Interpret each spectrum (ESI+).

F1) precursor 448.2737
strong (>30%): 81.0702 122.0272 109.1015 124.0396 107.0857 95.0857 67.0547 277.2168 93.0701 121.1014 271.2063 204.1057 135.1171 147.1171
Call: Ranked ion formulas (unconfirmed): C22H42NO6S+ 0.82. If right, neutral C22H41NO6S, [M+H]+. If C22H42NO6S+: fragments: 277.2168 C18H29O2+, 271.2063 C19H27O+, 204.1057 C9H18NO2S+, 147.1171 C11H15+, 135.1171 C10H15+, 124.0396 C6H6NO2+, 122.0272 C3H8NO2S+, 109.1015 C8H13+, 107.0857 C8H11+, 95.0857 C7H11+, 93.0701 C7H9+, 81.0702 C6H9+, 67.0547 C5H7+. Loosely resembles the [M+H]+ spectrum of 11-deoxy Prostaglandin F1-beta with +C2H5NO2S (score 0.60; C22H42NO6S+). Retention 3.8 min.

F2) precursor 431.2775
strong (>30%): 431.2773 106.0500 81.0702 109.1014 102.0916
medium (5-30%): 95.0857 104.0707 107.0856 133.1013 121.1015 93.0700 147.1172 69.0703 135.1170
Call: The ion is C24H40NaO5+. A better scan would help confirm this. (p = 0.97). Retention 3.8 min.
Fragment ions: m/z 69.0703 C5H9+; m/z 81.0702 C6H9+; m/z 93.0700 C7H9+; m/z 95.0857 C7H11+; m/z 107.0856 C8H11+; m/z 109.1014 C8H13+; m/z 133.1013 C10H13+; m/z 135.1170 C10H15+; m/z 147.1172 C11H15+; m/z 431.2773 precursor

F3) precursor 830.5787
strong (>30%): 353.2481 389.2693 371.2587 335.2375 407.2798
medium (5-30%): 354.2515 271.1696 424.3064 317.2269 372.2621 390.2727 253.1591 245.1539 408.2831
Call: [2M+NH4]+ of C24H38O5; probably 3-Dehydrocholic acid, CC(CCC(=O)O)C1CCC2C3C(O)CC4CC(=O)CCC4(C)C3CC(O)C12C or a near isomer. Likely class: Steroids and steroid derivatives. Another ion of the same compound would help confirm this. (p = 0.82). Retention 3.9 min.
Fragment ions: m/z 245.1539 C16H21O2+; m/z 253.1591 C18H21O+; m/z 271.1696 C18H23O2+; m/z 317.2269 C24H29+; m/z 335.2375 C24H31O+; m/z 353.2481 C24H33O2+; m/z 371.2587 C24H35O3+; m/z 389.2693 C24H37O4+; m/z 407.2798 C24H39O5+; m/z 424.3064 C24H42NO5+

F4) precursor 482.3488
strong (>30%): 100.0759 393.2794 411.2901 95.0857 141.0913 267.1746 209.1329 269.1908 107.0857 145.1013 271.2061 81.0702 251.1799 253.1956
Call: The ion is C27H48NO6+. A better scan would help confirm this. (p = 0.96). Retention 3.7 min.
Fragment ions: m/z 81.0702 C6H9+; m/z 95.0857 C7H11+; m/z 107.0857 C8H11+; m/z 141.0913 C8H13O2+; m/z 145.1013 C11H13+; m/z 209.1329 C16H17+; m/z 251.1799 C19H23+; m/z 253.1956 C19H25+; m/z 393.2794 C27H37O2+; m/z 411.2901 C27H39O3+

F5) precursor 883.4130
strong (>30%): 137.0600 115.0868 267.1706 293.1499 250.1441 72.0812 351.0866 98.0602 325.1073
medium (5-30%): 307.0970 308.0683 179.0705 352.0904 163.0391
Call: Fragments with one fitting formula: 137.0600 C8H9O2+, 115.0868 C5H11N2O+, 98.0602 C5H8NO+, 72.0812 C4H10N+. Retention 3.6 min.

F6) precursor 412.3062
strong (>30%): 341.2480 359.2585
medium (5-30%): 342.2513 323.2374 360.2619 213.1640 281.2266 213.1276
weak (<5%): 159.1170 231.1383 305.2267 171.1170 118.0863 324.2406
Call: [M+NH4]+ of C23H38O5; best candidate, uncertain: Norcholic acid, CC(CC(=O)O)C1CCC2C3C(O)CC4CC(O)CCC4(C)C3CC(O)C12C. Likely class: Steroids and steroid derivatives. (p = 0.53). Retention 3.8 min.
Ranked candidates for C23H38O5 [M+NH4]+: Norcholic acid, CC(CC(=O)O)C1CCC2C3C(O)CC4CC(O)CCC4(C)C3CC(O)C12C (0.53); CC(CCC(=O)O)C1CCC2C1C(O)CC1C2C(O)CC2CC(O)CCC21C (0.08); CC(CCC(=O)O)C1CCC2C3C(O)CC4CC(O)CCC4C3CC(O)C12C (0.05); Noravicholic acid, CC(CC(=O)O)C1C(O)CC2C3C(O)CC4CC(O)CCC4(C)C3CCC21C (0.04); CC(CCC(=O)O)C1C(O)CC2C1CCC1C2C(O)CC2CC(O)CCC21C (0.04); none of these (0.26)
Fragment ions: m/z 159.1170 C12H15+; m/z 171.1170 C13H15+; m/z 213.1276 C15H17O+; m/z 213.1640 C16H21+; m/z 281.2266 C21H29+; m/z 323.2374 C23H31O+; m/z 341.2480 C23H33O2+; m/z 359.2585 C23H35O3+

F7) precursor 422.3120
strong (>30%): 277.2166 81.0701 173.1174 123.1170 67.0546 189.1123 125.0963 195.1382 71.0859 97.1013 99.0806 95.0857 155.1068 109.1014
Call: Probably MG 18:1;O3, C21H40O7, as [M+NH4]+. (p = 0.83). Retention 3.6 min.
Fragment ions: m/z 67.0546 C5H7+; m/z 71.0859 C5H11+; m/z 81.0701 C6H9+; m/z 95.0857 C7H11+; m/z 97.1013 C7H13+; m/z 99.0806 C6H11O+; m/z 109.1014 C8H13+; m/z 123.1170 C9H15+; m/z 125.0963 C8H13O+; m/z 155.1068 C9H15O2+; m/z 173.1174 C9H17O3+; m/z 189.1123 C9H17O4+; m/z 195.1382 C12H19O2+; m/z 277.2166 C18H29O2+

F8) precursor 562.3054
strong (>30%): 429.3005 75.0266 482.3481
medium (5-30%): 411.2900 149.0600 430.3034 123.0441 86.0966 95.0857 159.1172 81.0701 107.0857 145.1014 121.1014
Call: Tentative composition C27H48NO9S+. A better scan would help confirm this. (p = 0.80). Retention 3.7 min.
Fragment ions: m/z 75.0266 C3H7S+; m/z 81.0701 C6H9+; m/z 95.0857 C7H11+; m/z 107.0857 C8H11+; m/z 123.0441 C7H7O2+; m/z 145.1014 C11H13+; m/z 149.0600 C9H9O2+; m/z 159.1172 C12H15+; m/z 482.3481 C27H48NO6+

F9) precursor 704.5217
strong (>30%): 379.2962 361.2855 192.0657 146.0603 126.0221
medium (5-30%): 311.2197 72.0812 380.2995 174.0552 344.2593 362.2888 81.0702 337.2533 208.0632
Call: Fragments with one fitting formula: 81.0702 C6H9+, 72.0812 C4H10N+. Retention 3.8 min.

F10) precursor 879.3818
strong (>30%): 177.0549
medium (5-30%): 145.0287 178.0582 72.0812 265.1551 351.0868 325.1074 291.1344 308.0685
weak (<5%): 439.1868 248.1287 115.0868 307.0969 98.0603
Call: Tentative composition C48H55N4O12+. (p = 0.89). Retention 3.7 min.
Fragment ions: m/z 72.0812 C4H10N+; m/z 145.0287 C9H5O2+; m/z 177.0549 C10H9O3+; m/z 265.1551 C14H21N2O3+; m/z 291.1344 C15H19N2O4+; m/z 325.1074 C19H17O5+; m/z 351.0868 C20H15O6+; m/z 439.1868 C24H27N2O6+

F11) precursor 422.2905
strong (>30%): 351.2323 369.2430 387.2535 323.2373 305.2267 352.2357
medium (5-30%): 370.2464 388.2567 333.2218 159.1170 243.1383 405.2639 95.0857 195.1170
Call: Tentatively 3a-7,12-diketo-cholanic-acid, CC(CCC(=O)O)C1CCC2C3C(=O)CC4CC(O)CCC4(C)C3CC(=O)C12C or a related isomer (C24H36O5, [M+NH4]+). Likely class: Steroids and steroid derivatives. (p = 0.65). Retention 3.7 min.
Ranked candidates for C24H36O5 [M+NH4]+: 3a-7,12-diketo-cholanic-acid, CC(CCC(=O)O)C1CCC2C3C(=O)CC4CC(O)CCC4(C)C3CC(=O)C12C (0.34); 3alpha-Hydroxy-1,7-dioxo-5beta-cholan-24-oic Acid, CC(CCC(=O)O)C1CCC2C3C(=O)CC4CC(O)CC(=O)C4(C)C3CCC12C (0.05); CC(CCC(=O)O)C1CCC2C3CC(=O)C4CC(=O)CCC4(C)C3CC(O)C12C (0.03); none of these (0.58)
Fragment ions: m/z 95.0857 C7H11+; m/z 159.1170 C12H15+; m/z 195.1170 C15H15+; m/z 305.2267 C23H29+; m/z 323.2373 C23H31O+; m/z 333.2218 C24H29O+; m/z 351.2323 C24H31O2+; m/z 369.2430 C24H33O3+; m/z 387.2535 C24H35O4+; m/z 405.2639 C24H37O5+

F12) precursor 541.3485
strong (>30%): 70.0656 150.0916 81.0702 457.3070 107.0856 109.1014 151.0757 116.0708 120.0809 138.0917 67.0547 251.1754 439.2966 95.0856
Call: Tentative composition C24H45N8O6+. This spectrum alone may not be enough to confirm it. (p = 0.54). Retention 3.7 min.
Fragment ions: m/z 67.0547 C5H7+; m/z 70.0656 C4H8N+; m/z 81.0702 C6H9+; m/z 95.0856 C7H11+; m/z 107.0856 C8H11+; m/z 109.1014 C8H13+; m/z 116.0708 C5H10NO2+; m/z 120.0809 C8H10N+; m/z 138.0917 C8H12NO+; m/z 150.0916 C9H12NO+; m/z 151.0757 C9H11O2+; m/z 251.1754 C14H23N2O2+

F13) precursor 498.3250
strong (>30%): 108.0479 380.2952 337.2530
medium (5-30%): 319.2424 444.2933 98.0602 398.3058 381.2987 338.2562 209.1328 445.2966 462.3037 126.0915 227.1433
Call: [M+H]+ of C27H47NO5S; best candidate, uncertain: CC(CCC(=O)NCCS(C)=O)C1CCC2C3C(O)CC4CC(O)CCC4(C)C3CC(O)C12C. Likely class: Steroids and steroid derivatives. (p = 0.56). Retention 3.6 min.
Ranked candidates for C27H47NO5S [M+H]+: CC(CCC(=O)NCCS(C)=O)C1CCC2C3C(O)CC4CC(O)CCC4(C)C3CC(O)C12C (0.56); none of these (0.44)
Fragment ions: m/z 98.0602 C5H8NO+; m/z 108.0479 C3H10NOS+; m/z 126.0915 C7H12NO+; m/z 209.1328 C16H17+; m/z 227.1433 C16H19O+; m/z 319.2424 C24H31+; m/z 337.2530 C24H33O+; m/z 380.2952 C26H38NO+; m/z 398.3058 C26H40NO2+; m/z 444.2933 C27H42NO2S+; m/z 462.3037 C27H44NO3S+

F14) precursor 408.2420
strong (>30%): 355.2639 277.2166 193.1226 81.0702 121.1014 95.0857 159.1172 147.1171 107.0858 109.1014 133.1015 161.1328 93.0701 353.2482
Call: Fragments with one fitting formula: 161.1328 C12H17+, 159.1172 C12H15+, 147.1171 C11H15+, 133.1015 C10H13+, 109.1014 C8H13+, 107.0858 C8H11+, 95.0857 C7H11+, 93.0701 C7H9+, 81.0702 C6H9+. Retention 3.8 min.

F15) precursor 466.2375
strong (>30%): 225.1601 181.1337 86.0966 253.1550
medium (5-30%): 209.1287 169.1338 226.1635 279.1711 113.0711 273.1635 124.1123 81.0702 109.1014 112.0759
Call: Ranked ion formulas (unconfirmed): C23H36N3O5S+ 0.63. If right, neutral C23H35N3O5S, [M+H]+. If C23H36N3O5S+: fragment formulas: 279.1711 C15H23N2O3+, 253.1550 C13H21N2O3+, 225.1601 C12H21N2O2+, 209.1287 C11H17N2O2+, 181.1337 C10H17N2O+, 169.1338 C9H17N2O+, 124.1123 C8H14N+, 113.0711 C5H9N2O+, 112.0759 C6H10NO+, 109.1014 C8H13+, 86.0966 C5H12N+, 81.0702 C6H9+. Retention 3.7 min.

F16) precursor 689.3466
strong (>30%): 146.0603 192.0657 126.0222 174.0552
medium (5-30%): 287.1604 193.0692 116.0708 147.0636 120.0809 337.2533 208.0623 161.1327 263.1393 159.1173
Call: Fragments with one fitting formula: 161.1327 C12H17+, 159.1173 C12H15+, 120.0809 C8H10N+, 116.0708 C5H10NO2+. Retention 3.7 min.

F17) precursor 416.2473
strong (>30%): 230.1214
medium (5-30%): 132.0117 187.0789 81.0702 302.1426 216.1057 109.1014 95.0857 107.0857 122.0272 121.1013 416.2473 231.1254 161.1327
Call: Ranked ion formulas (unconfirmed): C21H38NO5S+ 0.89. If right, neutral C21H37NO5S, [M+H]+. If C21H38NO5S+: peaks explained: 302.1426 C14H24NO4S+, 230.1214 C11H20NO2S+, 216.1057 C10H18NO2S+, 187.0789 C9H15O2S+, 161.1327 C12H17+, 132.0117 C4H6NO2S+, 122.0272 C3H8NO2S+, 109.1014 C8H13+, 107.0857 C8H11+, 95.0857 C7H11+, 81.0702 C6H9+. Retention 3.8 min.

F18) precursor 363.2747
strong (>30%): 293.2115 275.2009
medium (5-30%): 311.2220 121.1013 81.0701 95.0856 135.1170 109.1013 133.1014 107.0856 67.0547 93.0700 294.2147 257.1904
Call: Tentative composition C19H39O6+. (p = 0.53). Retention 3.6 min.
Fragment ions: m/z 67.0547 C5H7+; m/z 81.0701 C6H9+; m/z 93.0700 C7H9+; m/z 95.0856 C7H11+; m/z 107.0856 C8H11+; m/z 109.1013 C8H13+; m/z 133.1014 C10H13+; m/z 135.1170 C10H15+; m/z 275.2009 C18H27O2+; m/z 293.2115 C18H29O3+; m/z 311.2220 C18H31O4+

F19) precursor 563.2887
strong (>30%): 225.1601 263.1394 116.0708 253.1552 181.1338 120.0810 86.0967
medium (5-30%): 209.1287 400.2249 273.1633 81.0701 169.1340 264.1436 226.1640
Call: Likely formula C28H42N4O6S ([M+H]+, ion C28H43N4O6S+). (p = 0.84). Retention 3.8 min.
Fragment ions: m/z 81.0701 C6H9+; m/z 86.0967 C5H12N+; m/z 116.0708 C5H10NO2+; m/z 120.0810 C8H10N+; m/z 169.1340 C9H17N2O+; m/z 181.1338 C10H17N2O+; m/z 209.1287 C11H17N2O2+; m/z 225.1601 C12H21N2O2+; m/z 253.1552 C13H21N2O3+; m/z 263.1394 C14H19N2O3+

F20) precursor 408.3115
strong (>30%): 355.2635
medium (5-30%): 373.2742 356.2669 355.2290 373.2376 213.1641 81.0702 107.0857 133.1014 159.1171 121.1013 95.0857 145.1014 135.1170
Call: Tentatively 7alpha-hydroxy-3-oxo-5beta-cholan-24-oate, CC(CCC(=O)O)C1CCC2C3C(O)CC4CC(=O)CCC4(C)C3CCC12C or a related isomer (C24H38O4, [M+NH4]+). Likely class: Steroids and steroid derivatives. (p = 0.66). Retention 3.6 min.
Ranked candidates for C24H38O4 [M+NH4]+: Apocholic acid, CC(CCC(=O)O)C1CCC2=C3CCC4CC(O)CCC4(C)C3CC(O)C21C (0.30); 7alpha-hydroxy-3-oxo-5beta-cholan-24-oate, CC(CCC(=O)O)C1CCC2C3C(O)CC4CC(=O)CCC4(C)C3CCC12C (0.12); none of these (0.58)
Fragment ions: m/z 81.0702 C6H9+; m/z 95.0857 C7H11+; m/z 107.0857 C8H11+; m/z 133.1014 C10H13+; m/z 135.1170 C10H15+; m/z 145.1014 C11H13+; m/z 159.1171 C12H15+; m/z 213.1641 C16H21+; m/z 355.2635 C24H35O2+; m/z 373.2742 C24H37O3+

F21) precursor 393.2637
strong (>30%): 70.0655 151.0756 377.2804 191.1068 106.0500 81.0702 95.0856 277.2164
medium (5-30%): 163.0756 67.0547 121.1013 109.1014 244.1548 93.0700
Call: Fragments with one fitting formula: 151.0756 C9H11O2+, 109.1014 C8H13+, 106.0500 C3H8NO3+, 95.0856 C7H11+, 93.0700 C7H9+, 81.0702 C6H9+, 70.0655 C4H8N+, 67.0547 C5H7+. Commonly read as 70.0655 (proline immonium), though other structures fit. Retention 3.6 min.

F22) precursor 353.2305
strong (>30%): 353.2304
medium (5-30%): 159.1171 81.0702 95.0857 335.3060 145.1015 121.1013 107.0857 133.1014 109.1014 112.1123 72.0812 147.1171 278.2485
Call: Fragments with one fitting formula: 159.1171 C12H15+, 147.1171 C11H15+, 145.1015 C11H13+, 133.1014 C10H13+, 112.1123 C7H14N+, 109.1014 C8H13+, 107.0857 C8H11+, 95.0857 C7H11+, 81.0702 C6H9+, 72.0812 C4H10N+. Retention 3.7 min.

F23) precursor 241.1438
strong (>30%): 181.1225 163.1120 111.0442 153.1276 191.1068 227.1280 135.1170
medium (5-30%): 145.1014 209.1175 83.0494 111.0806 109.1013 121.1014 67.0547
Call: Likely formula C13H20O4 ([M+H]+, ion C13H21O4+). (p = 0.71). Retention 3.7 min.
Ranked candidates for C13H20O4 [M+H]+: methyl 7-(3-hydroxy-5-oxocyclopenten-1-yl)heptanoate, COC(=O)CCCCCCC1=CC(O)CC1=O (0.09); methyl 7-(2,5-dioxocyclopentyl)heptanoate, COC(=O)CCCCCCC1C(=O)CCC1=O (0.09); methyl 7-(2-methyl-5-oxo-2H-furan-4-yl)heptanoate, COC(=O)CCCCCCC1=CC(C)OC1=O (0.04); methyl 7-(4-hydroxy-5-oxocyclopenten-1-yl)heptanoate, COC(=O)CCCCCCC1=CCC(O)C1=O (0.04); none of these (0.74)
Fragment ions: m/z 67.0547 C5H7+; m/z 83.0494 C5H7O+; m/z 109.1013 C8H13+; m/z 111.0442 C6H7O2+; m/z 111.0806 C7H11O+; m/z 135.1170 C10H15+; m/z 145.1014 C11H13+; m/z 153.1276 C10H17O+; m/z 163.1120 C11H15O+; m/z 181.1225 C11H17O2+; m/z 191.1068 C12H15O2+; m/z 209.1175 C12H17O3+; m/z 227.1280 C12H19O4+

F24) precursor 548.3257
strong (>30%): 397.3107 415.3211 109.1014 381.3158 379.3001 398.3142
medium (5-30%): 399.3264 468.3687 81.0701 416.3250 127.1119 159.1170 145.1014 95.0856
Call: The ion is C27H50NO8S+. A better scan would help confirm this. Retention 3.6 min.

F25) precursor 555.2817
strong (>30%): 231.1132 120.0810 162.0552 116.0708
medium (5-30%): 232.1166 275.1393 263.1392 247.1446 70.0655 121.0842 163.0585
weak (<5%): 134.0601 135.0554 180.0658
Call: Tentative composition C29H39N4O7+. (p = 0.87). Retention 3.7 min.
Fragment ions: m/z 70.0655 C4H8N+; m/z 116.0708 C5H10NO2+; m/z 120.0810 C8H10N+; m/z 162.0552 C9H8NO2+; m/z 231.1132 C13H15N2O2+; m/z 247.1446 C14H19N2O2+; m/z 263.1392 C14H19N2O3+; m/z 275.1393 C15H19N2O3+

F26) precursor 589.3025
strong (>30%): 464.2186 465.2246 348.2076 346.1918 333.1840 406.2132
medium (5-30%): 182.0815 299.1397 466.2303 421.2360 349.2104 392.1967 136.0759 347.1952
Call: Likely formula C33H40N4O6 ([M+H]+, ion C33H41N4O6+). Likely class: Tetrapyrroles and derivatives. (p = 0.72). Retention 3.6 min.
Ranked candidates for C33H40N4O6 [M+H]+: CC=C1C(=CC2=NC(=Cc3[nH]c(CC4NC(=O)C(CC)=C4C)c(C)c3CCC(=O)O)C(CCC(=O)O)=C2C)NC(=O)C1C (in silico) (0.10); none of these (0.90)
Fragment ions: m/z 136.0759 C8H10NO+; m/z 182.0815 C9H12NO3+; m/z 299.1397 C17H19N2O3+; m/z 333.1840 C21H23N3O+•; m/z 346.1918 C22H24N3O+; m/z 348.2076 C22H26N3O+; m/z 392.1967 C23H26N3O3+; m/z 406.2132 C24H28N3O3+; m/z 421.2360 C25H31N3O3+•; m/z 464.2186 C26H30N3O5+

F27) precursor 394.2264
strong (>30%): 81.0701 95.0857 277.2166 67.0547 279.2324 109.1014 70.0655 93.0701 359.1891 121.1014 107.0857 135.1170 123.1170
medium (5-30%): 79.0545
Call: Tentative composition C18H36NO6S+. (p = 0.59). Retention 3.8 min.
Fragment ions: m/z 67.0547 C5H7+; m/z 79.0545 C6H7+; m/z 81.0701 C6H9+; m/z 93.0701 C7H9+; m/z 95.0857 C7H11+; m/z 107.0857 C8H11+; m/z 109.1014 C8H13+; m/z 123.1170 C9H15+; m/z 135.1170 C10H15+; m/z 359.1891 C18H31O5S+

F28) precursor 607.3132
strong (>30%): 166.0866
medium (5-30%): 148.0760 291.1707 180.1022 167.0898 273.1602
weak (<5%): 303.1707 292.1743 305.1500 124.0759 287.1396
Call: Tentative composition C33H43N4O7+. Likely class: Tetrapyrroles and derivatives. (p = 0.88). Retention 3.8 min.
Fragment ions: m/z 148.0760 C9H10NO+; m/z 166.0866 C9H12NO2+; m/z 180.1022 C10H14NO2+; m/z 273.1602 C16H21N2O2+; m/z 291.1707 C16H23N2O3+; m/z 303.1707 C17H23N2O3+

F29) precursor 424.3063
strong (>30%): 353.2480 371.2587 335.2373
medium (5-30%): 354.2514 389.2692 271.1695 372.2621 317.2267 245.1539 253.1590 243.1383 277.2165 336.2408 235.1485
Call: [M+NH4]+ of C24H38O5; probably CC(CCC(=O)O)C1CCC2C3C(=O)C(O)C4CC(O)CCC4(C)C3CCC12C or a near isomer. Likely class: Steroids and steroid derivatives. (p = 0.71). Retention 3.9 min.
Ranked candidates for C24H38O5 [M+NH4]+: CC(CCC(=O)O)C1CCC2C3C(=O)C(O)C4CC(O)CCC4(C)C3CCC12C (0.14); none of these (0.86)
Fragment ions: m/z 277.2165 C18H29O2+; m/z 335.2373 C24H31O+; m/z 353.2480 C24H33O2+; m/z 371.2587 C24H35O3+; m/z 389.2692 C24H37O4+

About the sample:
Organism or sample type: Mus musculus
Instrument: Q Exactive
Material: feces
Method: C18 positive mode DDA Q Exactive
Study: Maternal Infant Mouse Antibiotics
